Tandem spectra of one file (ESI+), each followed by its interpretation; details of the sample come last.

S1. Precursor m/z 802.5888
283.263;100 C18H35O2+,89.060;24 C4H9O2+,133.086;13,284.266;8,177.112;3,87.044;2,57.070;1,95.086;1,327.289;1,71.086;1
Annotation: [M+NH4]+ of C40H80O14; probably CCCCCCCCCCCCCCCC(=O)OCCOCCOCCOCCOCCOCCOCCOCCOCCOCCOCCOCCO or a near isomer. RT = 484 s.
Structure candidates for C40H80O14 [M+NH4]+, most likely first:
  CCCCCCCCCCCCCCCC(=O)OCCOCCOCCOCCOCCOCCOCCOCCOCCOCCOCCOCCO 72%
  something else 28%

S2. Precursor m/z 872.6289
309.279;100 C20H37O2+,89.060;44 C4H9O2+,143.107;33 C8H15O2+,227.201;31 C14H27O2+,133.086;25,310.282;10,81.070;9 C6H9+,87.044;8 C4H7O2+,95.085;7 C7H11+,228.205;7,283.263;7 C18H35O2+,69.070;6 C5H9+,67.055;5 C5H7+,171.138;5 C10H19O2+,177.112;5,109.101;4 C8H13+,121.101;4 C9H13+,57.070;4 C4H9+,93.070;4 C7H9+,83.086;4 C6H11+,199.170;4,91.054;3,55.055;3,144.110;3,133.102;3,73.029;3,145.101;3,353.307;3
Annotation: Tentative composition C44H90NO15+. RT = 492 s.
Structure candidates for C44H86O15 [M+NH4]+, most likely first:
  CCCCCCCCC=CCCCCCCCC(=O)OCCOCCOCCOCCOCCOCCOCCOCCOCCOCCOCCOCCOCCO (in silico) 19%
  something else 81%

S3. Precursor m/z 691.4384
691.440;100 C34H68KO11+ (precursor),89.060;10 C4H9O2+,81.070;7 C6H9+,485.303;6,67.055;5 C5H7+,119.086;5 C9H11+,93.070;5 C7H9+,121.101;5 C9H13+,131.086;5 C10H11+,255.233;5 C16H31O2+,95.085;4 C7H11+,79.054;4 C6H7+,159.117;4 C12H15+,145.101;4 C11H13+,107.085;4 C8H11+,105.070;4 C8H9+,173.133;3 C13H17+,133.086;3,73.029;3 C3H5O2+,135.117;3 C10H15+,91.054;3 C7H7+,87.044;3 C4H7O2+,109.101;3 C8H13+,69.070;3 C5H9+,256.236;2,199.149;2 C15H19+,147.117;2 C11H15+,185.132;2 C14H17+
Annotation: Tentatively CCCCCCCCCCCCCCCC(=O)OCCOCCOCCOCCOCCOCCOCCOCCOCCO or a related isomer (C34H68O11, [M+K]+). This ion alone may not settle the call. RT = 490 s

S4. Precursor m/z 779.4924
779.495;100 C38H76KO13+ (precursor),89.060;68 C4H9O2+,81.070;48 C6H9+,255.232;42 C16H31O2+,95.086;42 C7H11+,87.044;36 C4H7O2+,256.236;34,133.086;34,131.086;32 C10H11+,91.054;31 C7H7+,67.055;31 C5H7+,93.070;28 C7H9+,119.085;27 C9H11+,133.101;27,121.101;26 C9H13+,83.061;21,107.085;21 C8H11+,105.070;21 C8H9+,73.029;20 C3H5O2+,79.054;20 C6H7+,117.070;20 C9H9+,147.117;11 C11H15+,159.117;11 C12H15+,109.101;11 C8H13+,69.045;11,57.070;10 C4H9+,135.117;10 C10H15+,145.101;9 C11H13+
Annotation: Tentatively CCCCCCCCCCCCCCCC(=O)OCCOCCOCCOCCOCCOCCOCCOCCOCCOCCOCCO or a related isomer (C38H76O13, [M+K]+). This ion alone may not settle the call. RT = 487 s

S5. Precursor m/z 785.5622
283.263;100 C18H35O2+,89.060;21 C4H9O2+,133.086;10,284.266;7,87.044;2,57.070;2,177.112;2,71.086;2,95.086;1,85.101;1
Annotation: [M+H]+ of C40H80O14; probably CCCCCCCCCCCCCCCC(=O)OCCOCCOCCOCCOCCOCCOCCOCCOCCOCCOCCOCCO or a near isomer. RT = 484 s.
Structure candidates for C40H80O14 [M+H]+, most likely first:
  CCCCCCCCCCCCCCCC(=O)OCCOCCOCCOCCOCCOCCOCCOCCOCCOCCOCCOCCO 72%
  something else 28%

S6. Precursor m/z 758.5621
283.263;100 C18H35O2+,89.060;20 C4H9O2+,133.086;11,284.266;7,177.112;3,87.044;2,57.070;2,71.086;1,327.288;1,95.085;1
Annotation: Tentatively CCCCCCCCCCCCCCCC(=O)OCCOCCOCCOCCOCCOCCOCCOCCOCCOCCOCCO or a related isomer (C38H76O13, [M+NH4]+). RT = 486 s.
Structure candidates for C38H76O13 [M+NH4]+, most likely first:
  CCCCCCCCCCCCCCCC(=O)OCCOCCOCCOCCOCCOCCOCCOCCOCCOCCOCCO 68%
  something else 32%

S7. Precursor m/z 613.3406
613.339;100 C26H54NaO14+ (precursor),95.086;38 C7H11+,81.070;32 C6H9+,313.289;25 C23H37+,121.101;24 C9H13+,89.060;24 C4H9O2+ (*CCOCCO),93.070;22 C7H9+,67.055;22 C5H7+,119.086;22 C9H11+,107.086;19 C8H11+,109.101;19 C8H13+,147.117;18 C11H15+,131.086;18 C10H11+,133.101;17,105.070;17 C8H9+,91.054;15 C7H7+,161.133;15 C12H17+,135.117;15 C10H15+,159.117;15 C12H15+,145.101;14 C11H13+,79.055;13 C6H7+,133.086;12,173.133;12 C13H17+,149.133;11 C11H17+,175.148;10 C13H19+,255.232;10 C16H31O2+,69.070;10 C5H9+,83.086;9 C6H11+
Annotation: Likely HO-PEG13-OH, OCCOCCOCCOCCOCCOCCOCCOCCOCCOCCOCCOCCOCCO (C26H54O14, [M+Na]+). This ion alone may not settle the call. RT = 483 s

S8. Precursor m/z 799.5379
283.263;100 C18H35O2+,89.060;23 C4H9O2+,103.039;18 C4H7O3+,341.269;16 C20H37O4+,133.086;14,284.267;9,95.086;8 C7H11+,87.044;7 C4H7O2+,81.070;7 C6H9+,101.071;6,67.055;6 C5H7+,59.061;5,131.085;5 C10H11+,215.128;5 C11H19O4+,91.054;5 C7H7+,107.086;4 C8H11+,71.086;4 C5H11+,121.101;4 C9H13+,93.070;4 C7H9+,73.029;4 C3H5O2+,133.101;4,79.055;4,145.102;4,97.101;4,135.117;4,105.070;4,173.133;3,69.070;3
Annotation: Tentatively CCCCCCCCCCCCCCCC(=O)OCCOCCOCCOCCOCCOCCOCCOCCOCCOCCOCCOCC(=O)O or a related isomer (C40H78O15, [M+H]+). RT = 487 s.
Structure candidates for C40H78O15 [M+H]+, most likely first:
  CCCCCCCCCCCCCCCC(=O)OCCOCCOCCOCCOCCOCCOCCOCCOCCOCCOCCOCC(=O)O 50%
  something else 50%

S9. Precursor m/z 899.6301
309.279;100 C20H37O2+,89.060;55 C4H9O2+,133.086;25,81.070;16 C6H9+,95.086;15 C7H11+,67.055;12 C5H7+,87.044;11 C4H7O2+,119.086;10 C9H11+,121.101;10 C9H13+,93.070;10 C7H9+,310.282;9,133.101;8,91.054;7 C7H7+,109.101;7 C8H13+,145.101;7 C11H13+,105.070;7 C8H9+,131.086;7 C10H11+,107.086;6 C8H11+,135.117;6 C10H15+,69.070;6 C5H9+,79.055;6 C6H7+,83.086;6 C6H11+,147.117;5 C11H15+,117.070;5 C9H9+,161.133;5 C12H17+,73.029;5 C3H5O2+,55.055;5 C4H7+,159.118;5 C12H15+
Annotation: Tentative composition C46H91O16+. This ion alone may not settle the call. RT = 490 s

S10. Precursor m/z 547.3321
89.060;100 C4H9O2+,133.086;50,283.263;18 C18H35O2+,87.044;11 C4H7O2+,177.112;9,131.070;3,107.070;3,447.346;3,73.065;2,309.279;2,95.086;2,90.063;2,67.055;1,73.029;1,175.097;1,81.070;1,69.070;1,71.086;1,134.090;1,117.091;1,109.101;1,121.102;1,221.138;1
Annotation: [M+H]+ of C24H50O13; probably dodecaethylene glycol, OCCOCCOCCOCCOCCOCCOCCOCCOCCOCCOCCOCCO or a near isomer. RT = 484 s.
Structure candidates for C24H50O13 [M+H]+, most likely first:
  dodecaethylene glycol, OCCOCCOCCOCCOCCOCCOCCOCCOCCOCCOCCOCCO 41%
  something else 59%

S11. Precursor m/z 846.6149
283.263;100 C18H35O2+,89.060;26 C4H9O2+,133.086;13,284.266;9,87.044;4,177.112;2,57.070;2,83.086;1,71.086;1,95.086;1
Annotation: [M+NH4]+ of C42H84O15; probably CCCCCCCCCCCCCCCC(=O)OCCOCCOCCOCCOCCOCCOCCOCCOCCOCCOCCOCCOCCO or a near isomer. RT = 483 s.
Structure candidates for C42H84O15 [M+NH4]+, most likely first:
  CCCCCCCCCCCCCCCC(=O)OCCOCCOCCOCCOCCOCCOCCOCCOCCOCCOCCOCCOCCO 74%
  something else 26%

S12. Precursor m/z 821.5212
821.524;100 C40H78NaO15+ (precursor),89.060;89 C4H9O2+,255.232;84 C16H31O2+,81.070;71 C6H9+,67.055;52 C5H7+,131.085;48 C10H11+,79.055;47 C6H7+,93.070;46 C7H9+,91.054;42 C7H7+,95.086;40 C7H11+,133.086;38,87.044;38 C4H7O2+,117.070;36 C9H9+,171.117;36 C13H15+,133.101;34,107.086;34 C8H11+,119.086;33 C9H11+,121.101;33 C9H13+,109.101;30 C8H13+,159.117;28 C12H15+,57.070;28 C4H9+,73.029;28 C3H5O2+,145.101;28 C11H13+,71.049;16 C4H7O+,283.263;15 C18H35O2+,105.070;14 C8H9+,141.070;14 C11H9+,157.102;14 C12H13+
Annotation: Ion C40H78NaO15+, likely [M+Na]+ of C40H78O15; structure open. This ion alone may not settle the call. RT = 486 s

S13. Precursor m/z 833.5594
833.561;100 C42H82NaO14+ (precursor),89.060;32 C4H9O2+,133.086;14,93.070;14 C7H9+,87.044;14 C4H7O2+,81.070;14 C6H9+,67.055;12 C5H7+,119.086;11 C9H11+,145.102;7 C11H13+,133.102;7,95.086;6 C7H11+,121.101;6 C9H13+,91.054;6 C7H7+,131.086;6 C10H11+,105.070;6 C8H9+,79.054;5 C6H7+,185.132;5 C14H17+,159.117;4 C12H15+,109.102;4 C8H13+,609.127;3,691.434;3,496.278;3,73.029;3 C3H5O2+,267.207;3,71.086;3 C5H11+,177.112;3,50.924;3,69.070;3 C5H9+
Annotation: Tentative composition C42H82NaO14+. This ion alone may not settle the call. RT = 493 s

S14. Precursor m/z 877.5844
89.060;100 C4H9O2+,87.044;43 C4H7O2+,67.055;38 C5H7+,133.086;37,93.070;36 C7H9+,877.586;33 C44H86NaO15+ (precursor),95.086;30 C7H11+,131.086;28 C10H11+,81.070;27 C6H9+,121.101;26 C9H13+,105.070;25 C8H9+,145.101;25 C11H13+,133.101;24,107.086;23 C8H11+,119.085;23 C9H11+,159.117;23 C12H15+,79.055;23 C6H7+,171.117;23 C13H15+,91.054;14 C7H7+,143.086;14 C11H11+,71.086;13 C5H11+,71.049;13 C4H7O+,129.070;12 C10H9+,157.101;12 C12H13+,173.133;12 C13H17+,155.086;12 C12H11+,283.262;11 C18H35O2+,57.070;11 C4H9+
Annotation: Tentative composition C44H86NaO15+. This ion alone may not settle the call. RT = 492 s

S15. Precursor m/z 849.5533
849.558;100 C42H82NaO15+ (precursor),81.070;73 C6H9+,89.060;70 C4H9O2+,283.264;64 C18H35O2+,91.054;63 C7H7+,131.086;55 C10H11+,93.070;54 C7H9+,119.086;48 C9H11+,95.086;46 C7H11+,145.101;45 C11H13+,107.086;44 C8H11+,133.101;43,67.055;43 C5H7+,79.054;42 C6H7+,129.070;41 C10H9+,133.086;41,147.117;41 C11H15+,105.070;40 C8H9+,121.101;36 C9H13+,87.044;35 C4H7O2+,117.070;34 C9H9+,157.101;33 C12H13+,284.267;31,155.086;17 C12H11+,159.117;16 C12H15+,171.117;15 C13H15+,161.132;15 C12H17+,109.101;15 C8H13+
Annotation: Tentatively CCCCCCCCCC(=O)OCCOCCOCCOCCOCCOCCOCCOCCOCCOCCOCCOCCOC(=O)CCCCCCC or a related isomer (C42H82O15, [M+Na]+). This ion alone may not settle the call. RT = 491 s

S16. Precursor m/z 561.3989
283.263;100 C18H35O2+,89.060;30 C4H9O2+,133.086;13,57.070;11 C4H9+,73.029;10 C3H5O2+,71.086;9 C5H11+,87.044;7 C4H7O2+,284.266;6,80.055;5,85.101;4 C6H13+,95.086;4 C7H11+,81.070;4 C6H9+,102.068;4,67.055;3,109.101;3,69.070;3,177.112;3,124.081;3,97.101;3,93.070;2,101.060;2,73.065;2,59.050;2,83.086;1,58.042;1,447.347;1,227.203;1
Annotation: Tentative composition C30H57O9+. This ion alone may not settle the call. RT = 493 s

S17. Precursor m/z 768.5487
283.263;100 C18H35O2+,227.201;94 C14H27O2+,199.133;77 C11H19O3+,89.060;23 C4H9O2+,133.086;11,103.039;10 C4H7O3+,87.044;9 C4H7O2+,284.267;9,109.101;8 C8H13+,73.029;7 C3H5O2+,228.204;7,67.055;7 C5H7+,95.085;7 C7H11+,57.070;6 C4H9+,81.070;5 C6H9+,71.086;5 C5H11+,200.136;4,83.086;3,69.070;3,93.070;2,85.101;2,447.347;2,121.101;2,177.112;2,79.054;2,145.101;2,91.054;2,119.086;2
Annotation: Ion C39H78NO13+, likely [M+NH4]+ of C39H74O13; structure open. RT = 483 s

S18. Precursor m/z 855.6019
309.278;100 C20H37O2+,89.060;37 C4H9O2+,133.086;18,310.282;10,87.044;6 C4H7O2+,81.070;6 C6H9+,69.070;5 C5H9+,95.086;5 C7H11+,83.086;4 C6H11+,177.113;4,67.055;3,55.055;3,97.101;3,121.101;3,109.101;2,93.070;2,73.029;2,135.117;2,353.305;2,447.350;2,107.086;2,79.054;2,73.065;2,131.070;2,117.091;2,57.070;2,71.086;1,123.117;1
Annotation: Tentative composition C44H87O15+. RT = 492 s.
Structure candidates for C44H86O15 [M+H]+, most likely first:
  CCCCCCCCC=CCCCCCCCC(=O)OCCOCCOCCOCCOCCOCCOCCOCCOCCOCCOCCOCCOCCO (in silico) 19%
  something else 81%

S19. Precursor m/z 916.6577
309.279;100 C20H37O2+,89.060;42 C4H9O2+,133.086;23,143.107;13 C8H15O2+,227.201;12 C14H27O2+,87.044;8 C4H7O2+,310.282;8,95.086;6 C7H11+,177.113;5,69.070;5 C5H9+,81.070;4 C6H9+,83.086;4,93.070;3,228.203;3,121.101;3,109.101;3,447.348;3,283.262;3,67.055;2,55.055;2,73.029;2,73.065;2,71.086;2,57.070;2,144.110;2,353.306;2,97.101;2,135.117;2
Annotation: [M+NH4]+ of C46H90O16; probably CCCCCCCCC=CCCCCCCCC(=O)OCCOCCOCCOCCOCCOCCOCCOCCOCCOCCOCCOCCOCCOCCO or a near isomer. RT = 489 s.
Structure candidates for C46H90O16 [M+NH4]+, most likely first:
  CCCCCCCCC=CCCCCCCCC(=O)OCCOCCOCCOCCOCCOCCOCCOCCOCCOCCOCCOCCOCCOCCO 72%
  something else 28%

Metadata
Mass spectrometer: Q Exactive
Study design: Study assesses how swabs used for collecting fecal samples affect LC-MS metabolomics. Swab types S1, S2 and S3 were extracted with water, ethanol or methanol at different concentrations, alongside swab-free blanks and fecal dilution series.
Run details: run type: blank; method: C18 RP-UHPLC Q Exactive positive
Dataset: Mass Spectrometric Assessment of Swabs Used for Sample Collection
